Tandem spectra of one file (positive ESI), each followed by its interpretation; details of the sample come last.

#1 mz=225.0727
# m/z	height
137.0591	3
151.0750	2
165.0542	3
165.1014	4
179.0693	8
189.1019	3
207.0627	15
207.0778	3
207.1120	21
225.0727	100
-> C9H14NaO5+; most likely C9H14O5 as [M+Na]+. No structure assigned. It comes off at 1.4 min.

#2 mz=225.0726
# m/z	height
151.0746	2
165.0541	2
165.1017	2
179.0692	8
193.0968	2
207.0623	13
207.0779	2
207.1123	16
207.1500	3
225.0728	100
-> C9H14NaO5+; most likely C9H14O5 as [M+Na]+. No structure assigned. It comes off at 1.5 min.

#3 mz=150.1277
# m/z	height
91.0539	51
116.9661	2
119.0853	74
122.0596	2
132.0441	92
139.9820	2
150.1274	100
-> Composition C10H16N+; not identified further. Likely class: Benzene and substituted derivatives. It comes off at 1.5 min.
Annotated peaks: 91.0539 C7H7+ (loss of C3H9N); 119.0853 C9H11+ (loss of CH5N); 150.1274 C10H16N+ (precursor)

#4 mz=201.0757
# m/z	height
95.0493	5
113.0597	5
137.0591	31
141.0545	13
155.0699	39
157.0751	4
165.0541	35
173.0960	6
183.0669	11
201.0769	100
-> Precursor loses 2 H2O to 165.0541, CH2O2 to 155.0699, C2H4O2 to 141.0545, CH2O2 + H2O to 137.0591. Ranked ion formulas (unconfirmed): C9H13O5+ 0.88. The first would be C9H12O5 as [M+H]+. Assuming C9H13O5+: assigned ions: 165.0541 C9H9O3+, 155.0699 C8H11O3+, 141.0545 C7H9O3+, 137.0591 C8H9O2+, 113.0597 C6H9O2+, 95.0493 C6H7O+. It comes off at 1.5 min.

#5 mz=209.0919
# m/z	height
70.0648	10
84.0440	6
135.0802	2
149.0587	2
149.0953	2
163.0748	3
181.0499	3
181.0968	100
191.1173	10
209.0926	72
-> Ion formula probably C10H13N2O3+. It comes off at 1.5 min.
Annotated peaks: 70.0648 C4H8N+ (loss of C6H5NO3); 84.0440 C4H6NO+ (loss of C6H7NO2); 181.0968 C9H13N2O2+ (loss of CO); 209.0926 C10H13N2O3+ (precursor)
Possible structures (probability): Cyclo(Pro-Glu), O=C(O)CCC1NC(=O)C2CCCN2C1=O as [M+H-H2O]+, p=0.49; 1,7-diazatricyclo[7.3.0.03,7]dodecane-2,6,8-trione, O=C1C2CCC(=O)N2C(=O)C2CCCN12 as [M+H]+, p=0.14; none of these, p=0.37

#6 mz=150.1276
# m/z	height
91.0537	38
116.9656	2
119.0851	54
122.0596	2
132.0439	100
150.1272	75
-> Composition C10H16N+; not identified further. It comes off at 1.5 min.

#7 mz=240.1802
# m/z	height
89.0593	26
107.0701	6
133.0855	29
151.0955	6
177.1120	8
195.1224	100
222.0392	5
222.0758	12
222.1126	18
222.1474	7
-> [M+NH4]+ of C10H22O5; best candidate, uncertain: 3,6,9,12-Tetraoxatetradecan-1-ol, CCOCCOCCOCCOCCO. It comes off at 1.5 min.
Annotated peaks: 89.0593 C4H9O2+ (loss of C6H17NO3); 107.0701 C4H11O3+ (loss of C6H15NO2); 151.0955 C6H15O4+ (loss of C4H11NO); 177.1120 C8H17O4+ (loss of C2H9NO); 195.1224 C8H19O5+ (loss of C2H7N)
Possible structures for C10H22O5 [M+NH4]+ (probability): 3,6,9,12-Tetraoxatetradecan-1-ol, CCOCCOCCOCCOCCO, p=0.60; none of these, p=0.40

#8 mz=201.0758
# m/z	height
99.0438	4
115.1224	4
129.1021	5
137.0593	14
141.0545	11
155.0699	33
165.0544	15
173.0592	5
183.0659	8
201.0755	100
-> Precursor loses 2 H2O to 165.0544, CH2O2 to 155.0699, C2H4O2 to 141.0545, CH2O2 + H2O to 137.0593. Ranked ion formulas (unconfirmed): C9H13O5+ 0.87. The first would be C9H12O5 as [M+H]+. Assuming C9H13O5+: fragments: 165.0544 C9H9O3+, 155.0699 C8H11O3+, 141.0545 C7H9O3+, 137.0593 C8H9O2+, 99.0438 C5H7O2+. It comes off at 1.7 min.

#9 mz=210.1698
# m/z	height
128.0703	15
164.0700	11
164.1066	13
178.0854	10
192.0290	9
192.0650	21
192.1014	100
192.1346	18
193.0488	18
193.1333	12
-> Not annotated. It comes off at 1.7 min.

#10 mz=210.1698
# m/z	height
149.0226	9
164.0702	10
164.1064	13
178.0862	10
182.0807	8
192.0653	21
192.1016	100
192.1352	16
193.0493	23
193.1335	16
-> Ion formula probably C9H24NO4+. This ion alone may not settle the call. It comes off at 1.8 min.

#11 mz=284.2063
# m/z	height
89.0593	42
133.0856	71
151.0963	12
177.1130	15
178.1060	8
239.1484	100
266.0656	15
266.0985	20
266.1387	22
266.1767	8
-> C12H30NO6+; most likely C12H26O6 as [M+NH4]+. No structure assigned. Likely class: Organooxygen compounds. It comes off at 1.8 min.
Annotated peaks: 89.0593 C4H9O2+ (loss of C8H21NO4); 133.0856 C6H13O3+ (loss of C6H17NO3); 151.0963 C6H15O4+ (loss of C6H15NO2); 239.1484 C10H23O6+ (loss of C2H7N)
Possible structures for C12H26O6 [M+NH4]+ (probability): 3,6,9,12,15-Pentaoxaheptadecan-1-ol, CCOCCOCCOCCOCCOCCO, p=0.41; none of these, p=0.59

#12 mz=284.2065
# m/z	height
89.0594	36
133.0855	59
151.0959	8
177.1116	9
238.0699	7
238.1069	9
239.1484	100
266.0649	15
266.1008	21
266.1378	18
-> C12H30NO6+; most likely C12H26O6 as [M+NH4]+. No structure assigned. Likely class: Organooxygen compounds. It comes off at 1.8 min.
Annotated peaks: 89.0594 C4H9O2+ (loss of C8H21NO4); 133.0855 C6H13O3+ (loss of C6H17NO3); 151.0959 C6H15O4+ (loss of C6H15NO2); 239.1484 C10H23O6+ (loss of C2H7N)
Possible structures for C12H26O6 [M+NH4]+ (probability): 3,6,9,12,15-Pentaoxaheptadecan-1-ol, CCOCCOCCOCCOCCOCCO, p=0.41; none of these, p=0.59

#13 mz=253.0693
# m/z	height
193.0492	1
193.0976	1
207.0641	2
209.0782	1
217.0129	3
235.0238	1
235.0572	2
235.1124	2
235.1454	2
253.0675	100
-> Precursor loses CH2O2 to 207.0641, C2H4O2 to 193.0492. It comes off at 1.8 min.

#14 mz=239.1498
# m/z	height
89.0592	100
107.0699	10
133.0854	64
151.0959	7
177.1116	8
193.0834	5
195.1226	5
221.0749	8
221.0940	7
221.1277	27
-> Small ions: 151.0959 C6H15O4+, 133.0854 C6H13O3+, 107.0699 C4H11O3+, 89.0592 C4H9O2+. It comes off at 1.8 min.

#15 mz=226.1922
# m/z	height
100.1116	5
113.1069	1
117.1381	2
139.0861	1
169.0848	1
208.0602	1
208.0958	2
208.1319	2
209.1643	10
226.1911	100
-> Small ions: 139.0861 C7H11N2O+, 117.1381 C6H17N2+, 113.1069 C6H13N2+, 100.1116 C6H14N+. It comes off at 1.9 min.

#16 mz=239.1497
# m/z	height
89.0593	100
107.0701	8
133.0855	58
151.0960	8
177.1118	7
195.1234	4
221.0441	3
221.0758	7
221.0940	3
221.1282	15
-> Small ions: 151.0960 C6H15O4+, 133.0855 C6H13O3+, 107.0701 C4H11O3+, 89.0593 C4H9O2+. It comes off at 1.9 min.

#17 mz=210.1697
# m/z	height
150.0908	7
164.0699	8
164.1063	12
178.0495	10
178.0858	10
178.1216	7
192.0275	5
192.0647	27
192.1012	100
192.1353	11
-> Ion formula probably C9H24NO4+. This ion alone may not settle the call. It comes off at 2.0 min.

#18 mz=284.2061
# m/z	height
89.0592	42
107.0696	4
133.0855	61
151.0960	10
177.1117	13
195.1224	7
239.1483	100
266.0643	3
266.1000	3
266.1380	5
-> [M+NH4]+ of C12H26O6; best candidate, uncertain: 3,6,9,12,15-Pentaoxaheptadecan-1-ol, CCOCCOCCOCCOCCOCCO. It comes off at 2.0 min.
Annotated peaks: 89.0592 C4H9O2+ (loss of C8H21NO4); 133.0855 C6H13O3+ (loss of C6H17NO3); 151.0960 C6H15O4+ (loss of C6H15NO2); 195.1224 C8H19O5+ (loss of C4H11NO); 239.1483 C10H23O6+ (loss of C2H7N)
Possible structures for C12H26O6 [M+NH4]+ (probability): 3,6,9,12,15-Pentaoxaheptadecan-1-ol, CCOCCOCCOCCOCCOCCO, p=0.54; none of these, p=0.46

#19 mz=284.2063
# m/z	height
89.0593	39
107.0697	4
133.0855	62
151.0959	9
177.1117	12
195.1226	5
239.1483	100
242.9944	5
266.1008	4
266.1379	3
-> [M+NH4]+ of C12H26O6; best candidate, uncertain: 3,6,9,12,15-Pentaoxaheptadecan-1-ol, CCOCCOCCOCCOCCOCCO. It comes off at 2.0 min.
Annotated peaks: 89.0593 C4H9O2+ (loss of C8H21NO4); 107.0697 C4H11O3+ (loss of C8H19NO3); 133.0855 C6H13O3+ (loss of C6H17NO3); 151.0959 C6H15O4+ (loss of C6H15NO2); 195.1226 C8H19O5+ (loss of C4H11NO); 239.1483 C10H23O6+ (loss of C2H7N)
Possible structures for C12H26O6 [M+NH4]+ (probability): 3,6,9,12,15-Pentaoxaheptadecan-1-ol, CCOCCOCCOCCOCCOCCO, p=0.53; none of these, p=0.47

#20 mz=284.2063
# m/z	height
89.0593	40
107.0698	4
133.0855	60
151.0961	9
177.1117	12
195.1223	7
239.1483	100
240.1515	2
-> [M+NH4]+ of C12H26O6; best candidate, uncertain: 3,6,9,12,15-Pentaoxaheptadecan-1-ol, CCOCCOCCOCCOCCOCCO. It comes off at 2.2 min.
Annotated peaks: 89.0593 C4H9O2+ (loss of C8H21NO4); 133.0855 C6H13O3+ (loss of C6H17NO3); 151.0961 C6H15O4+ (loss of C6H15NO2); 195.1223 C8H19O5+ (loss of C4H11NO); 239.1483 C10H23O6+ (loss of C2H7N)
Possible structures for C12H26O6 [M+NH4]+ (probability): 3,6,9,12,15-Pentaoxaheptadecan-1-ol, CCOCCOCCOCCOCCOCCO, p=0.55; none of these, p=0.45

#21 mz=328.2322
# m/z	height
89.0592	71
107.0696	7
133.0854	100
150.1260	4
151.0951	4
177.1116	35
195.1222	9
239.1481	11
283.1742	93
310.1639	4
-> C14H34NO7+; most likely C14H30O7 as [M+NH4]+. No structure assigned. Likely class: Organooxygen compounds. It comes off at 2.4 min.
Annotated peaks: 89.0592 C4H9O2+; 107.0696 C4H11O3+; 133.0854 C6H13O3+ (loss of C8H21NO4); 177.1116 C8H17O4+ (loss of C6H17NO3); 195.1222 C8H19O5+ (loss of C6H15NO2); 239.1481 C10H23O6+ (loss of C4H11NO); 283.1742 C12H27O7+ (loss of C2H7N)
Possible structures for C14H30O7 [M+NH4]+ (probability): CCOCCOCCOCCOCCOCCOCCO, p=0.61; none of these, p=0.39

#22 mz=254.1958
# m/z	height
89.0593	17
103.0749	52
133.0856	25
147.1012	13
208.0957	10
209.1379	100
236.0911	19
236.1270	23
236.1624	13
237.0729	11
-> C11H28NO5+; most likely C11H24O5 as [M+NH4]+. No structure assigned. Likely class: Organooxygen compounds. It comes off at 2.4 min.
Annotated peaks: 89.0593 C4H9O2+ (loss of C7H19NO3); 103.0749 C5H11O2+ (loss of C6H17NO3); 133.0856 C6H13O3+ (loss of C5H15NO2); 209.1379 C9H21O5+ (loss of C2H7N)
Possible structures for C11H24O5 [M+NH4]+ (probability): 1-[2-[2-(2-ethoxyethoxy)ethoxy]ethoxy]-2-methoxyethane, CCOCCOCCOCCOCCOC, p=0.15; none of these, p=0.85

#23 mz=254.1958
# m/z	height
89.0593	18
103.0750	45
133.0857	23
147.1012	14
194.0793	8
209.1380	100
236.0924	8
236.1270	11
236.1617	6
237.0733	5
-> C11H28NO5+; most likely C11H24O5 as [M+NH4]+. No structure assigned. Likely class: Organooxygen compounds. It comes off at 2.6 min.
Annotated peaks: 89.0593 C4H9O2+ (loss of C7H19NO3); 103.0750 C5H11O2+ (loss of C6H17NO3); 133.0857 C6H13O3+ (loss of C5H15NO2); 209.1380 C9H21O5+ (loss of C2H7N)
Possible structures for C11H24O5 [M+NH4]+ (probability): 1-[2-[2-(2-ethoxyethoxy)ethoxy]ethoxy]-2-methoxyethane, CCOCCOCCOCCOCCOC, p=0.16; none of these, p=0.84

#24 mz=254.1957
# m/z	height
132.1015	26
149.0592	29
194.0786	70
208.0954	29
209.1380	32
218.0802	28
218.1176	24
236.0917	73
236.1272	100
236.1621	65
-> Ion formula probably C11H28NO5+. This scan alone may not settle the call. It comes off at 2.6 min.

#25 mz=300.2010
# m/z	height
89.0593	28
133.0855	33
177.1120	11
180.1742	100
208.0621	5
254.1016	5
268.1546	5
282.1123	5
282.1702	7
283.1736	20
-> Composition C12H30NO7+; not identified further. It comes off at 2.6 min.

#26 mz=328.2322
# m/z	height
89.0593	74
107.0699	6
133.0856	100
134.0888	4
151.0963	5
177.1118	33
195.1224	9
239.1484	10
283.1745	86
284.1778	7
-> C14H34NO7+; most likely C14H30O7 as [M+NH4]+. No structure assigned. Likely class: Organooxygen compounds. It comes off at 2.6 min.
Annotated peaks: 89.0593 C4H9O2+; 107.0699 C4H11O3+; 133.0856 C6H13O3+ (loss of C8H21NO4); 151.0963 C6H15O4+ (loss of C8H19NO3); 177.1118 C8H17O4+ (loss of C6H17NO3); 195.1224 C8H19O5+ (loss of C6H15NO2); 239.1484 C10H23O6+ (loss of C4H11NO); 283.1745 C12H27O7+ (loss of C2H7N)
Possible structures for C14H30O7 [M+NH4]+ (probability): CCOCCOCCOCCOCCOCCOCCO, p=0.61; none of these, p=0.39

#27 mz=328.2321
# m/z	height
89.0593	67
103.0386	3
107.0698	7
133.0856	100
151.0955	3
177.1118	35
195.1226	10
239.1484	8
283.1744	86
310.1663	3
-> C14H34NO7+; most likely C14H30O7 as [M+NH4]+. No structure assigned. Likely class: Organooxygen compounds. It comes off at 2.7 min.
Annotated peaks: 89.0593 C4H9O2+; 107.0698 C4H11O3+; 133.0856 C6H13O3+ (loss of C8H21NO4); 177.1118 C8H17O4+ (loss of C6H17NO3); 195.1226 C8H19O5+ (loss of C6H15NO2); 239.1484 C10H23O6+ (loss of C4H11NO); 283.1744 C12H27O7+ (loss of C2H7N)
Possible structures for C14H30O7 [M+NH4]+ (probability): CCOCCOCCOCCOCCOCCOCCO, p=0.61; none of these, p=0.39

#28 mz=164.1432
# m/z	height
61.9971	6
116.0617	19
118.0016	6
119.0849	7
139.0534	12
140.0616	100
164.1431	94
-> Composition C11H18N+; not identified further. This scan alone may not settle the call. It comes off at 2.9 min.

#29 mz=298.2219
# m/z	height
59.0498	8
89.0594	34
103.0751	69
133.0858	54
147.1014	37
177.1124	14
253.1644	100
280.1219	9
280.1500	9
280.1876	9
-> C13H32NO6+; most likely C13H28O6 as [M+NH4]+. No structure assigned. Likely class: Organooxygen compounds. It comes off at 2.9 min.
Annotated peaks: 59.0498 C3H7O+; 89.0594 C4H9O2+; 103.0751 C5H11O2+ (loss of C8H21NO4); 133.0858 C6H13O3+ (loss of C7H19NO3); 147.1014 C7H15O3+ (loss of C6H17NO3); 253.1644 C11H25O6+ (loss of C2H7N)

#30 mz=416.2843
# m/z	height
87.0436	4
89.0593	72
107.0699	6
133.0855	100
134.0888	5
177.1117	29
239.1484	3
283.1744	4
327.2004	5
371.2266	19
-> C18H42NO9+; most likely C18H38O9 as [M+NH4]+. No structure assigned. Likely class: Organooxygen compounds. It comes off at 3.2 min.
Annotated peaks: 89.0593 C4H9O2+; 107.0699 C4H11O3+; 133.0855 C6H13O3+; 177.1117 C8H17O4+; 283.1744 C12H27O7+ (loss of C6H15NO2); 327.2004 C14H31O8+ (loss of C4H11NO); 371.2266 C16H35O9+ (loss of C2H7N)
Possible structures for C18H38O9 [M+NH4]+ (probability): 3,6,9,12,15,18,21,24-octaoxahexacosan-1-ol, CCOCCOCCOCCOCCOCCOCCOCCOCCO, p=0.41; none of these, p=0.59

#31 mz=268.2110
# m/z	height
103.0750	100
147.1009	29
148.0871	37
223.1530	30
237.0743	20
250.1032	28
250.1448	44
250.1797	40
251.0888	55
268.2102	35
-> Ion formula probably C12H30NO5+. It comes off at 3.4 min.

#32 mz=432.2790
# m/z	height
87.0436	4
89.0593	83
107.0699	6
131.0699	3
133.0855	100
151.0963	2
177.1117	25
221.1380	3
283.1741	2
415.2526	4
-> Likely Nonaethylene glycol, OCCOCCOCCOCCOCCOCCOCCOCCOCCO (C18H38O10, [M+NH4]+). Likely class: Organooxygen compounds. It comes off at 3.4 min.
Annotated peaks: 89.0593 C4H9O2+; 107.0699 C4H11O3+; 133.0855 C6H13O3+; 177.1117 C8H17O4+; 415.2526 C18H39O10+ (loss of NH3)
Possible structures for C18H38O10 [M+NH4]+ (probability): Nonaethylene glycol, OCCOCCOCCOCCOCCOCCOCCOCCOCCO, p=0.88; none of these, p=0.12

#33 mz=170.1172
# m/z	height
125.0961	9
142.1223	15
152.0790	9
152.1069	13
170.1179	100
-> [M+H]+ of C9H15NO2; best candidate, uncertain: Piperidione, CCC1(CC)C(=O)CCNC1=O. It comes off at 3.5 min.
Annotated peaks: 125.0961 C8H13O+ (loss of CH3NO); 142.1223 C8H16NO+ (loss of CO); 152.1069 C9H14NO+ (loss of H2O); 170.1179 C9H16NO2+ (precursor)
Possible structures for C9H15NO2 [M+H]+ (probability): Piperidione, CCC1(CC)C(=O)CCNC1=O, p=0.58; 8-oxa-2-azaspiro[5.5]undecan-1-one, O=C1NCCCC12CCCOC2, p=0.03; none of these, p=0.39

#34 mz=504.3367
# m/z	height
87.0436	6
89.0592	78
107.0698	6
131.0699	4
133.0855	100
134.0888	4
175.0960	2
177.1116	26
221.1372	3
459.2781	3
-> [M+NH4]+ of C22H46O11; best candidate, uncertain: CCOCCOCCOCCOCCOCCOCCOCCOCCOCCOCCO. Likely class: Organooxygen compounds. It comes off at 3.6 min.
Annotated peaks: 87.0436 C4H7O2+; 89.0592 C4H9O2+; 107.0698 C4H11O3+; 133.0855 C6H13O3+; 177.1116 C8H17O4+
Possible structures for C22H46O11 [M+NH4]+ (probability): CCOCCOCCOCCOCCOCCOCCOCCOCCOCCOCCO, p=0.64; OCCOCCOCCOCCOCCCCOCCOCCOCCOCCOCCO, p=0.03; none of these, p=0.33

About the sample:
Source given for the study: environmental samples
MS platform: LTQ Orbitrap Elite
Study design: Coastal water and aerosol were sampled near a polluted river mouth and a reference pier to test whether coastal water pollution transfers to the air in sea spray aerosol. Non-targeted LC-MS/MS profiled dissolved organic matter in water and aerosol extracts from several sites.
This injection: method: LC-MS/MS positive mode, LTQ Orbitrap Elite; setting: coastal air; material: aerosol; site: Border Field; latitude and longitude as deposited: 32.54 N, 117.12 W
Data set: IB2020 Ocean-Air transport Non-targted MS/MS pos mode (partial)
